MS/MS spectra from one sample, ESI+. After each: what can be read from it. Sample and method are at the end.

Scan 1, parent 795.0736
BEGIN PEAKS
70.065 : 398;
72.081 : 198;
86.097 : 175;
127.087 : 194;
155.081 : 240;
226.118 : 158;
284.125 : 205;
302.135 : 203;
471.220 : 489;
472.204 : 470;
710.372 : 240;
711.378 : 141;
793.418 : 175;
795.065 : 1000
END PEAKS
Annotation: Small ions: 127.087 C6H11N2O+, 86.097 C5H12N+, 72.081 C4H10N+, 70.065 C4H8N+. Retention 141 s.

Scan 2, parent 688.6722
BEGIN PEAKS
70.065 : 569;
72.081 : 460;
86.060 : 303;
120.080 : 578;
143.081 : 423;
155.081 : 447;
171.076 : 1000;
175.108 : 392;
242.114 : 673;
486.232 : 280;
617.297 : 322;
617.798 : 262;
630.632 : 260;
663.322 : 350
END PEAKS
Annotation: Small ions: 120.080 C8H10N+, 86.060 C4H8NO+, 72.081 C4H10N+, 70.065 C4H8N+. Retention 132 s.

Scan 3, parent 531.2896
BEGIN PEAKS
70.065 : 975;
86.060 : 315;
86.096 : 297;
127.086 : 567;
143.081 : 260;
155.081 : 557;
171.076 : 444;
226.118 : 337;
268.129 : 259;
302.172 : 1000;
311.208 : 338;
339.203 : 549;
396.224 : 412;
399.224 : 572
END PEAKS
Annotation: Small ions: 143.081 C6H11N2O2+, 86.096 C5H12N+, 86.060 C4H8NO+, 70.065 C4H8N+. Retention 142 s.

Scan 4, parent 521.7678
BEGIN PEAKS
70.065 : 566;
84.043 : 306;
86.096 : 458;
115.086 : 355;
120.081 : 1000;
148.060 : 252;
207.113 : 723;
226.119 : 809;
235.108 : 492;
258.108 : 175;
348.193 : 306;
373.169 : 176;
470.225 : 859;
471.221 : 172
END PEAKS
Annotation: Small ions: 120.081 C8H10N+, 115.086 C5H11N2O+, 86.096 C5H12N+, 84.043 C4H6NO+, 70.065 C4H8N+. Retention 146 s.

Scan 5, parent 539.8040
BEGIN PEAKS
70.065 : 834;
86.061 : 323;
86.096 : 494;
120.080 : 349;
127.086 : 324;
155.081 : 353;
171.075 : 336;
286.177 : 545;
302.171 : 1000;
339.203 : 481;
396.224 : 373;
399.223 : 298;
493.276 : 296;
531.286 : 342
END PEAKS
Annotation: Small ions: 171.075 C7H11N2O3+, 120.080 C8H10N+, 86.096 C5H12N+, 86.061 C4H8NO+, 70.065 C4H8N+. Retention 145 s.

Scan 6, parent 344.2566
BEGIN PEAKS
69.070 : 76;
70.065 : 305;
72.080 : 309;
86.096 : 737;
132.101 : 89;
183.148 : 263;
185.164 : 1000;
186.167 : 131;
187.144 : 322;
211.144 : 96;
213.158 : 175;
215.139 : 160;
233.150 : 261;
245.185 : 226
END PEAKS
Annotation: [M+H]+ of C17H33N3O4; a weak lead is Val-Leu-Ile, CCC(C)C(NC(=O)C(CC(C)C)NC(=O)C(N)C(C)C)C(=O)O or something close to it. Class: Polypeptides. Retention 122 s.
Structure candidates for C17H33N3O4 [M+H]+, most likely first: Val-Ile-Ile, CCC(C)C(NC(=O)C(NC(=O)C(N)C(C)C)C(C)CC)C(=O)O, p=6% | Val-Ile-Leu, CCC(C)C(NC(=O)C(N)C(C)C)C(=O)NC(CC(C)C)C(=O)O, p=4% | Val-Leu-Ile, CCC(C)C(NC(=O)C(CC(C)C)NC(=O)C(N)C(C)C)C(=O)O, p=3% | something else, p=87%
Peaks: 69.070: C5H9+ | 70.065: C4H8N+ | 72.080: C4H10N+ | 86.096: C5H12N+ | 132.101: C6H14NO2+ | 183.148: C10H19N2O+ | 185.164: C10H21N2O+ | 187.144: C9H19N2O2+ | 211.144: C11H19N2O2+ | 213.158: C11H21N2O2+ | 215.139: C10H19N2O3+ | 245.185: C12H25N2O3+

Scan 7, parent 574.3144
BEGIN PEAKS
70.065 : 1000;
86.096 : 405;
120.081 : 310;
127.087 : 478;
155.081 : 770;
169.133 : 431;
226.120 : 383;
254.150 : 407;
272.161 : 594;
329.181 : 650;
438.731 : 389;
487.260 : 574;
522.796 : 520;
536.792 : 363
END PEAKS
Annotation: Small ions: 127.087 C6H11N2O+, 120.081 C8H10N+, 86.096 C5H12N+, 70.065 C4H8N+. Retention 131 s.

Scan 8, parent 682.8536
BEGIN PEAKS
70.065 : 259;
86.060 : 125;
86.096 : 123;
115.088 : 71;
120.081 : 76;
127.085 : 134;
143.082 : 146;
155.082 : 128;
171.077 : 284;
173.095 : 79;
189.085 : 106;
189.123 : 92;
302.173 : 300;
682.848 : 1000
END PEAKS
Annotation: Small ions: 120.081 C8H10N+, 86.096 C5H12N+, 86.060 C4H8NO+, 70.065 C4H8N+. Retention 126 s.

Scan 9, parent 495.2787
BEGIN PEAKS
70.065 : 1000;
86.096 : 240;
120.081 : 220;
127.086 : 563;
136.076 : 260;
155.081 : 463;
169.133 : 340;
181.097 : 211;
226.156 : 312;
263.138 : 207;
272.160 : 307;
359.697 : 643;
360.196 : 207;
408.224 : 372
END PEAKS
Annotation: Small ions: 136.076 C8H10NO+, 120.081 C8H10N+, 86.096 C5H12N+, 70.065 C4H8N+. Retention 128 s.

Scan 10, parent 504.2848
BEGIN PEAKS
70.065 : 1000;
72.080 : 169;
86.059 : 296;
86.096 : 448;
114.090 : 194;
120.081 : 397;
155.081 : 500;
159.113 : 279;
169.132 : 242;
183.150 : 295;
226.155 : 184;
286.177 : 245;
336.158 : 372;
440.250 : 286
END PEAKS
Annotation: Small ions: 120.081 C8H10N+, 86.096 C5H12N+, 86.059 C4H8NO+, 72.080 C4H10N+, 70.065 C4H8N+. Retention 137 s.

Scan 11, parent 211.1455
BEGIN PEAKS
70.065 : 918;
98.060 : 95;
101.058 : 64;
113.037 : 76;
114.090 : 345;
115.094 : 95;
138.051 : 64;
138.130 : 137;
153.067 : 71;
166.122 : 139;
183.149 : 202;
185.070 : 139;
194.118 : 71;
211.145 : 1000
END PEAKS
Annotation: [M+H]+ of C11H18N2O2; a weak lead is Cyclo(proline-leucine), CC(C)CC1NC(=O)C2CCCN2C1=O or something close to it. Class: Carboxylic acids and derivatives. Retention 144 s.
Structure candidates for C11H18N2O2 [M+H]+, most likely first: Cyclo(proline-leucine), CC(C)CC1NC(=O)C2CCCN2C1=O, p=56% | something else, p=44%
Peaks: 70.065: C4H8N+ | 98.060: C5H8NO+ | 114.090: C6H12NO+ | 166.122: C10H16NO+ | 183.149: C10H19N2O+ | 194.118: C11H16NO2+ | 211.145: C11H19N2O2+ precursor

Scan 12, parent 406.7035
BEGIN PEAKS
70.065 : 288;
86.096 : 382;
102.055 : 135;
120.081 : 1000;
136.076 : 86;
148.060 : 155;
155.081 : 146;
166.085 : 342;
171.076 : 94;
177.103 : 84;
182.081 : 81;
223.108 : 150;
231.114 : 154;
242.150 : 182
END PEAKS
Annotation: Small ions: 136.076 C8H10NO+, 120.081 C8H10N+, 102.055 C4H8NO2+, 86.096 C5H12N+, 70.065 C4H8N+. Retention 123 s.

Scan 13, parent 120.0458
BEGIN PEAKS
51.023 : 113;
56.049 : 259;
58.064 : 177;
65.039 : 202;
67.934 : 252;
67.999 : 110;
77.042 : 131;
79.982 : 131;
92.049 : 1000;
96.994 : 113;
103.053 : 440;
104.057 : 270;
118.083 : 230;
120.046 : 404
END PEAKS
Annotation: Likely formula C7H5NO ([M+H]+, ion C7H6NO+). Retention 134 s.

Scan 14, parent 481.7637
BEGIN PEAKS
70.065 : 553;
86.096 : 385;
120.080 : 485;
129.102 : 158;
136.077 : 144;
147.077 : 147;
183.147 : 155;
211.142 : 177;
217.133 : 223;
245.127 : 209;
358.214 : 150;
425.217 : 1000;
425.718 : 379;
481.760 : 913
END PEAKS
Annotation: Small ions: 120.080 C8H10N+, 86.096 C5H12N+, 70.065 C4H8N+. Retention 129 s.

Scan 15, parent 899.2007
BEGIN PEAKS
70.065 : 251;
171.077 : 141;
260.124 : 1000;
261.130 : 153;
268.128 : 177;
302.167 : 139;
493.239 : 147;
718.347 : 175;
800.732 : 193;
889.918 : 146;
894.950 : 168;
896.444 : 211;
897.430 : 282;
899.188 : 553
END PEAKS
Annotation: Small ions: 70.065 C4H8N+. Retention 123 s.

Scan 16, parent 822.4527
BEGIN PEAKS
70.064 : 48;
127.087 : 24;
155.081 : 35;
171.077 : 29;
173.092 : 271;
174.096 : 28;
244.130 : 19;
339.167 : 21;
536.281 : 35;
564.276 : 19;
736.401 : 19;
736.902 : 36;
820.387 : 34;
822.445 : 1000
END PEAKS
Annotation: Small ions: 127.087 C6H11N2O+, 70.064 C4H8N+. Retention 129 s.

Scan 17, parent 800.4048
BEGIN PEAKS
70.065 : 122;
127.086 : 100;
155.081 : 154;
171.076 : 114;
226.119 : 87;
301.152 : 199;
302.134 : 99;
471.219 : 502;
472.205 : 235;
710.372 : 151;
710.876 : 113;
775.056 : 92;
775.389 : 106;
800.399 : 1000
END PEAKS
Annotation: Small ions: 70.065 C4H8N+. Retention 121 s.

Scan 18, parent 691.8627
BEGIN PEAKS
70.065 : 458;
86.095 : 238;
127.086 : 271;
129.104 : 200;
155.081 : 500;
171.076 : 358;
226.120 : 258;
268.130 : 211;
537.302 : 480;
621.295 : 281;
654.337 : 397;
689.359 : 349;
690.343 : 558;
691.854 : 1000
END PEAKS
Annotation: Small ions: 86.095 C5H12N+, 70.065 C4H8N+. Retention 138 s.

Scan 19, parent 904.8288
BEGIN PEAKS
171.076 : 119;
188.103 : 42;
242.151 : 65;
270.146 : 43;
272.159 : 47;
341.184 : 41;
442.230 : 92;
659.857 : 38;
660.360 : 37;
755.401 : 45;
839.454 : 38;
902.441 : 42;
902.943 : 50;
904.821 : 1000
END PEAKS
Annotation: Unknown. Retention 141 s.

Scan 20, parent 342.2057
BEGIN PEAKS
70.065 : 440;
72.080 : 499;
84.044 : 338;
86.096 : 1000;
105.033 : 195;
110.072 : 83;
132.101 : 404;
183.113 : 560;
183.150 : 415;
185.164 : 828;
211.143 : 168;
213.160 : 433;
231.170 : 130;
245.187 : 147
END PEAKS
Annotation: Tentative composition C16H28N3O5+. Retention 133 s.
Peaks: 70.065: C4H8N+ | 72.080: C4H10N+ | 84.044: C4H6NO+ | 86.096: C5H12N+ | 105.033: C7H5O+ | 132.101: C6H14NO2+ | 183.113: C9H15N2O2+ | 183.150: C10H19N2O+ | 185.164: C10H21N2O+ | 211.143: C11H19N2O2+ | 213.160: C11H21N2O2+ | 231.170: C11H23N2O3+ | 245.187: C15H23N3+•

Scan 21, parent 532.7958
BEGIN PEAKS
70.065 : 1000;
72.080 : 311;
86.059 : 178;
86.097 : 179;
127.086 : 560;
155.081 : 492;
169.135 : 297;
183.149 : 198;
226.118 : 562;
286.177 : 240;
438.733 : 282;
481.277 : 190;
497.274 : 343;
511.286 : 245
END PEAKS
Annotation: Small ions: 86.097 C5H12N+, 72.080 C4H10N+, 70.065 C4H8N+. Retention 130 s.

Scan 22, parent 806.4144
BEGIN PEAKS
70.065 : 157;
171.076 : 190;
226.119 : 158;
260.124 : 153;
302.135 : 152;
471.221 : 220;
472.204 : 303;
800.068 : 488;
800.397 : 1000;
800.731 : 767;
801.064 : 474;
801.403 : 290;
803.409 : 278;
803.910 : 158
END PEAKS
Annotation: Small ions: 70.065 C4H8N+. Retention 125 s.

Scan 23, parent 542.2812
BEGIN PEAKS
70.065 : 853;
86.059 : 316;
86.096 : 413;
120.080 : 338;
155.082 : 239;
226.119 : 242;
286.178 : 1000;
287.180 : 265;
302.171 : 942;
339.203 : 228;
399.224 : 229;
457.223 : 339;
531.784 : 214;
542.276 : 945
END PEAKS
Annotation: Small ions: 120.080 C8H10N+, 86.096 C5H12N+, 86.059 C4H8NO+, 70.065 C4H8N+. Retention 146 s.

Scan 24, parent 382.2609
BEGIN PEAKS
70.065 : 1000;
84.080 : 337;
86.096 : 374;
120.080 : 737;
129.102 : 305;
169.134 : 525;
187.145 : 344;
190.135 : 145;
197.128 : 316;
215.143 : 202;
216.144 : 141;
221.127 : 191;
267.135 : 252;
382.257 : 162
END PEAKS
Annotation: Small ions: 120.080 C8H10N+, 86.096 C5H12N+, 84.080 C5H10N+, 70.065 C4H8N+. Retention 135 s.

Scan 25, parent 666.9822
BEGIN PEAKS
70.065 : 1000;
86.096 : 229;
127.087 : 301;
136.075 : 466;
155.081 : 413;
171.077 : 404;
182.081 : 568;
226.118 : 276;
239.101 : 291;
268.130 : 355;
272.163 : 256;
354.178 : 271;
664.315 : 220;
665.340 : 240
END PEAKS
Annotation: Small ions: 127.087 C6H11N2O+, 86.096 C5H12N+, 70.065 C4H8N+. Retention 126 s.

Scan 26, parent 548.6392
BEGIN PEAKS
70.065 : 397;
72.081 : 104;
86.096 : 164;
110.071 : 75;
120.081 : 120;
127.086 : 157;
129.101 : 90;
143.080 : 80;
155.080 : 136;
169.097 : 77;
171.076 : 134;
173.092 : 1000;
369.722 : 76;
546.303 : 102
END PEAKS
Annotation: Small ions: 143.080 C6H11N2O2+, 120.081 C8H10N+, 86.096 C5H12N+, 72.081 C4H10N+, 70.065 C4H8N+. Retention 131 s.

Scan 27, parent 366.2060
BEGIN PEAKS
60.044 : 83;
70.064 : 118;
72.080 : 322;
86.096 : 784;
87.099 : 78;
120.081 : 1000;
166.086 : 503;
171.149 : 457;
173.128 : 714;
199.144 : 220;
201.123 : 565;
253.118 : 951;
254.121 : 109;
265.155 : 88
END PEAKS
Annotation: [M+H]+ of C18H27N3O5; a weak lead is Leu-Ser-Phe, CC(C)CC(N)C(=O)NC(CO)C(=O)NC(Cc1ccccc1)C(=O)O or something close to it. Class: Polypeptides. Retention 127 s.
Structure candidates for C18H27N3O5 [M+H]+, most likely first: Leu-Ser-Phe, CC(C)CC(N)C(=O)NC(CO)C(=O)NC(Cc1ccccc1)C(=O)O, p=32% | Ile-Ser-Phe, CCC(C)C(N)C(=O)NC(CO)C(=O)NC(Cc1ccccc1)C(=O)O, p=10% | something else, p=58%
Peaks: 60.044: C2H6NO+ | 70.064: C4H8N+ | 72.080: C4H10N+ | 86.096: C5H12N+ | 120.081: C8H10N+ | 166.086: C9H12NO2+ | 171.149: C9H19N2O+ | 173.128: C8H17N2O2+ | 199.144: C10H19N2O2+ | 201.123: C9H17N2O3+ | 253.118: C12H17N2O4+ | 265.155: C14H21N2O3+

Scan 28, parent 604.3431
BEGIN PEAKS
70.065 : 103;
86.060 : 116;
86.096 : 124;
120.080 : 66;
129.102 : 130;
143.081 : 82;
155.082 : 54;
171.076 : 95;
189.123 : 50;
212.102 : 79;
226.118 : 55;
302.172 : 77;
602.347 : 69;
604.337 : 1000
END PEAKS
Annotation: Small ions: 143.081 C6H11N2O2+, 120.080 C8H10N+, 86.096 C5H12N+, 86.060 C4H8NO+, 70.065 C4H8N+. Retention 138 s.

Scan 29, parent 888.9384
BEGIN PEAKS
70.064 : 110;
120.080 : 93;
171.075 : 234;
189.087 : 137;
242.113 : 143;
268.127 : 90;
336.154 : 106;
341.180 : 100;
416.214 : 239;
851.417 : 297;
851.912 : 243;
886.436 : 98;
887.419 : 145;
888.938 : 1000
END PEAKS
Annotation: Small ions: 171.075 C7H11N2O3+, 120.080 C8H10N+, 70.064 C4H8N+. Retention 134 s.

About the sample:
MS platform: Xevo G2 Q-Tof
Run type: medium control
Study: Stachybotrys at
Keywords: spirolactans
